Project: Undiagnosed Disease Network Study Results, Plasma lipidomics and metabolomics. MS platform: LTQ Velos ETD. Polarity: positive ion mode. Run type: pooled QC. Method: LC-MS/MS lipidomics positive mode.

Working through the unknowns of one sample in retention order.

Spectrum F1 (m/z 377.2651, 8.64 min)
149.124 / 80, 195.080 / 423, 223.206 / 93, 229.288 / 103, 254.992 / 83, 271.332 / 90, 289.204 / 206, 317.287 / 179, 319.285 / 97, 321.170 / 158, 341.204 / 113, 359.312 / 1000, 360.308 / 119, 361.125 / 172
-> Ion formula probably C21H38NaO4+. This ion alone may not settle the call.

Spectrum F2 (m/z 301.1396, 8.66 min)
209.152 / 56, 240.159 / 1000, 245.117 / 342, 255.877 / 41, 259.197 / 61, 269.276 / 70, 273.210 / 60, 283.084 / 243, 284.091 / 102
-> Ion formula probably C16H22NaO4+. A better scan would help confirm this.

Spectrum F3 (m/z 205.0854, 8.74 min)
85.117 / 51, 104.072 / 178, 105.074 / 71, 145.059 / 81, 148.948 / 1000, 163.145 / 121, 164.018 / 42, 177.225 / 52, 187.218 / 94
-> Ion formula C12H13O3+; adduct and structure open. Possibly formed in the source. Some main peaks are unassigned, so the spectrum may be mixed.

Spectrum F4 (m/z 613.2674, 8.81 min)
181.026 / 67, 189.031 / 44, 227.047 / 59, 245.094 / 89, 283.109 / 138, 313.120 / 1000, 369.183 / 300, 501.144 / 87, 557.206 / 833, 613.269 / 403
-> Mass differences fit C4H8 to 557.206. Ranked ion formulas (unconfirmed): C30H47O9P2+ 0.25.

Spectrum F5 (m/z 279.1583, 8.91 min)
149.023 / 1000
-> [M+H]+ of C16H22O4; a weak lead is Dibutyl phthalate, CCCCOC(=O)c1ccccc1C(=O)OCCCC or something close to it. Likely class: Benzene and substituted derivatives. (p = 0.52).
Assigned peaks: m/z 149.023 C8H5O3+
Possible structures for C16H22O4 [M+H]+ (probability): Dibutyl phthalate, CCCCOC(=O)c1ccccc1C(=O)OCCCC, p=52%; Diisobutyl phthalate, CC(C)COC(=O)c1ccccc1C(=O)OCC(C)C, p=7%; MEHP, CCCCC(CC)COC(=O)c1ccccc1C(=O)O, p=5%; something else, p=36%

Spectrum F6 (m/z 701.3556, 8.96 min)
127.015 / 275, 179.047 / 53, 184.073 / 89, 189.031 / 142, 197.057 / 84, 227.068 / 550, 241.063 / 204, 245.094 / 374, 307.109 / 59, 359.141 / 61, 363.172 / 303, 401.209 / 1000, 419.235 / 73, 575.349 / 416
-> Ion formula probably C35H59O10P2+. (p = 0.56).
Assigned peaks: m/z 127.015 C2H8O4P+; m/z 179.047 C6H12O4P+; m/z 189.031 C7H10O4P+; m/z 197.057 C6H14O5P+; m/z 227.068 C7H16O6P+; m/z 241.063 C11H14O4P+; m/z 245.094 C11H18O4P+; m/z 307.109 C16H20O4P+; m/z 359.141 C20H24O4P+; m/z 363.172 C20H28O4P+; m/z 401.209 C20H34O6P+; m/z 419.235 C24H36O4P+; m/z 575.349 C33H52O6P+

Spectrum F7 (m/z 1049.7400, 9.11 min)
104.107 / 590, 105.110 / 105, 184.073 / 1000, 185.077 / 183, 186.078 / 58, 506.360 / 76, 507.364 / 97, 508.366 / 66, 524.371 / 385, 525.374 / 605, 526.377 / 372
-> Ion formula probably C52H109N2O14P2+. What was isolated is the M+2 isotope of that ion. (p = 0.67)

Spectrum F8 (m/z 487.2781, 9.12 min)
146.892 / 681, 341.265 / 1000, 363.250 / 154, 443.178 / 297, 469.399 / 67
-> Likely formula C23H45O7P ([M+Na]+, ion C23H45NaO7P+). Likely class: Glycerophospholipids. A better scan would help confirm this. (p = 0.84).
Assigned peaks: m/z 341.265 C18H38NaO4+; m/z 363.250 C20H36NaO4+
Possible structures for C23H45O7P [M+Na]+ (probability): CCCCCCCCCCCCCCCCCC(=O)OCC(O)COP1(=O)OCCO1 (in silico), p=15%; something else, p=85%

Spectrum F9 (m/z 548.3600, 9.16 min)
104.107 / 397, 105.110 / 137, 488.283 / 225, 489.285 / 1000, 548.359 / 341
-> Ion formula probably C26H54NNaO7P+. What was isolated is the M+2 isotope of that ion.

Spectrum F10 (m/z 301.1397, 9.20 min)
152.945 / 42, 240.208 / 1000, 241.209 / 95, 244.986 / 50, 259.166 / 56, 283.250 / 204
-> Ion formula C16H22NaO4+; adduct and structure open. This ion alone may not settle the call.

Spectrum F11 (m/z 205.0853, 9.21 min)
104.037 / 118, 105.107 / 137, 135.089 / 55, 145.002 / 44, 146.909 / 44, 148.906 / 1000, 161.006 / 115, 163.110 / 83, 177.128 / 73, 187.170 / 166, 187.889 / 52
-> Ion formula probably C12H13O3+. A better scan would help confirm this. Some main peaks are unassigned, so the spectrum may be mixed.

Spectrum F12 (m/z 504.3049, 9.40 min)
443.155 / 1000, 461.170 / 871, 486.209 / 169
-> Ion formula C23H48NNaO7P+; adduct and structure open. A better scan would help confirm this. Some main peaks are unassigned, so the spectrum may be mixed.

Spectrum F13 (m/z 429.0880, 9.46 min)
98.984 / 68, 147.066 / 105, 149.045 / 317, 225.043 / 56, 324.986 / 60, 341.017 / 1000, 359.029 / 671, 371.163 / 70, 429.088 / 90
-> Likely siloxane background ion. (p = 0.95)

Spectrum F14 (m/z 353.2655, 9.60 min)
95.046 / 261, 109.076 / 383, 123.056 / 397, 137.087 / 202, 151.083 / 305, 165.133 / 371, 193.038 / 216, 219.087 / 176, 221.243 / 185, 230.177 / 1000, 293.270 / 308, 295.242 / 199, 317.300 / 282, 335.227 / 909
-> By mass alone: 123.056 C6H7N2O+, 109.076 C6H9N2+.

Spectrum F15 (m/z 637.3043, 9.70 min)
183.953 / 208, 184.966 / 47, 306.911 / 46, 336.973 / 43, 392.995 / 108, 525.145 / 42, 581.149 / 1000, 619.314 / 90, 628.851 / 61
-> Ion formula probably C33H51O8P2+. A better scan would help confirm this. Some main peaks are unassigned, so the spectrum may be mixed.
